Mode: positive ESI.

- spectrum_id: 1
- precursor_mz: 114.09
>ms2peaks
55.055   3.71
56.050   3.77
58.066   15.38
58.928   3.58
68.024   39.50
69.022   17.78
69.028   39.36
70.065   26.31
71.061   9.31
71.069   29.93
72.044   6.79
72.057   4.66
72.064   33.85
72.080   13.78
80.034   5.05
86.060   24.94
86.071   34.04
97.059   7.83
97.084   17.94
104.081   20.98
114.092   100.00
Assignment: By mass alone: 86.071 C3H8N3+, 86.060 C4H8NO+, 72.080 C4H10N+, 72.044 C3H6NO+, 71.061 C3H7N2+, 70.065 C4H8N+, 58.066 C3H8N+, 56.050 C3H6N+, 55.055 C4H7+. Formula: undetermined. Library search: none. Elutes at 11.7 min.

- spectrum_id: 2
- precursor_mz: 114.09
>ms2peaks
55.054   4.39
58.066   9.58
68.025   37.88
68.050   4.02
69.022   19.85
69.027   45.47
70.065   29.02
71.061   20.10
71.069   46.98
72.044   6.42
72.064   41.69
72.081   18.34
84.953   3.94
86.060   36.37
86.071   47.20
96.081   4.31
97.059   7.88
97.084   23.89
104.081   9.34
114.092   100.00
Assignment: By mass alone: 96.081 C6H10N+, 86.071 C3H8N3+, 86.060 C4H8NO+, 72.081 C4H10N+, 72.044 C3H6NO+, 71.061 C3H7N2+, 70.065 C4H8N+, 68.050 C4H6N+, 58.066 C3H8N+, 55.054 C4H7+. Formula: undetermined. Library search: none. Elutes at 11.7 min.

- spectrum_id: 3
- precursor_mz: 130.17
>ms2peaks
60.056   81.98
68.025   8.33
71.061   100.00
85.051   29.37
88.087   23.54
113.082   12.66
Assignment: Formula: undetermined. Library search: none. Elutes at 11.7 min.

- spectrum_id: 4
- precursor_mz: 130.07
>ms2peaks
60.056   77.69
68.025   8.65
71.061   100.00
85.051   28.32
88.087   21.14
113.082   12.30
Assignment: Formula: undetermined. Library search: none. Elutes at 11.7 min.

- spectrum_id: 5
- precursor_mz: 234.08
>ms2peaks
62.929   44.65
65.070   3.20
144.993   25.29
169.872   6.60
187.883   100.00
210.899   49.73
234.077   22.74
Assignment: Likely inorganic or metal-containing ion. Elutes at 11.7 min.

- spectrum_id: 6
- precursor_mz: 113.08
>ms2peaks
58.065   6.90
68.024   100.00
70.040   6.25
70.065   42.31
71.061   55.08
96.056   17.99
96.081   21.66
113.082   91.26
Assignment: Formula: undetermined. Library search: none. Elutes at 11.7 min.

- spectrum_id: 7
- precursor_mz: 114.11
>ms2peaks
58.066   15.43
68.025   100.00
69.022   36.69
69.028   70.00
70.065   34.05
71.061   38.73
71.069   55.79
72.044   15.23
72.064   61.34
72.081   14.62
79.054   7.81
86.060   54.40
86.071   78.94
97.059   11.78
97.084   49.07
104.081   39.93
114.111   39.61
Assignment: Formula: undetermined. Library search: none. Elutes at 11.7 min.

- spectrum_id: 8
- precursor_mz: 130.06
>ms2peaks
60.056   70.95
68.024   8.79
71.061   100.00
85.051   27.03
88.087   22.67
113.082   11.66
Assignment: By mass alone: 71.061 C3H7N2+, 68.024 C2H2N3+. Formula: undetermined. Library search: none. Elutes at 11.7 min.

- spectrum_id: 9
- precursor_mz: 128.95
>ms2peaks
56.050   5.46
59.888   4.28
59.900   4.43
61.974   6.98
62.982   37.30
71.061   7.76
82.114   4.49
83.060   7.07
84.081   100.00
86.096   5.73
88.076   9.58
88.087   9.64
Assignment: Formula: undetermined. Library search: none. Elutes at 11.8 min.

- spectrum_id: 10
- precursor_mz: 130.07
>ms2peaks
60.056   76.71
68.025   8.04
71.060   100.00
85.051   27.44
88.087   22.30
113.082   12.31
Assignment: Formula: undetermined. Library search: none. Elutes at 11.8 min.

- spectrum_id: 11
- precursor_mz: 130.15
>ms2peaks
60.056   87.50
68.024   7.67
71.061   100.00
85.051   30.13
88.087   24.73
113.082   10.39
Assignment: Formula: undetermined. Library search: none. Elutes at 11.8 min.

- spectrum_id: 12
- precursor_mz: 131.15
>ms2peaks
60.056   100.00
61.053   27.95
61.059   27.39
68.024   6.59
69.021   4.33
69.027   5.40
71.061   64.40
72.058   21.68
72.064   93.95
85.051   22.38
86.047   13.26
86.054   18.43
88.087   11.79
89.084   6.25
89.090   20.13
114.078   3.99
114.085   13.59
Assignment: Formula: undetermined. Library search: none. Elutes at 11.8 min.

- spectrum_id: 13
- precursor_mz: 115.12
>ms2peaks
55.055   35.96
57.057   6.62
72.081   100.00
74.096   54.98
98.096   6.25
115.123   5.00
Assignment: Formula: undetermined. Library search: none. Elutes at 11.8 min.

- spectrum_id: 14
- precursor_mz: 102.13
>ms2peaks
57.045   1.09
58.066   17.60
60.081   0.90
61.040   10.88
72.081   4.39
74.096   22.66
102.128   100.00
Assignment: By mass alone: 72.081 C4H10N+, 58.066 C3H8N+. Formula: undetermined. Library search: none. Elutes at 11.8 min.

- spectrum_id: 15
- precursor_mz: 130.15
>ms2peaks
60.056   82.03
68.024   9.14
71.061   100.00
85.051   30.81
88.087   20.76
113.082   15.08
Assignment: Formula: undetermined. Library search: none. Elutes at 11.8 min.

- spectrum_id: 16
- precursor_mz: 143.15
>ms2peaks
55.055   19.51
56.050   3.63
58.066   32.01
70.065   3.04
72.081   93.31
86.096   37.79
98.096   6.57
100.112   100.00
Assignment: The ion at 72.081 would be the monomer if this is a proton-bound dimer. Formula: undetermined. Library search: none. Elutes at 11.8 min.

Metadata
Sample origin: Homo sapiens
Instrument: Q Exactive
Study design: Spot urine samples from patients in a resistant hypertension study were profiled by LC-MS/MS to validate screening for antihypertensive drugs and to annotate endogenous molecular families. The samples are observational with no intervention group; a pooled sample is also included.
Method: pHILIC, Q Exactive, positive mode MS/MS
Extract: chloroform/methanol/water (1:3:1)
Smoking: NonSmoker
Material: urine
Clinical group: resistant hypertension patients
Study: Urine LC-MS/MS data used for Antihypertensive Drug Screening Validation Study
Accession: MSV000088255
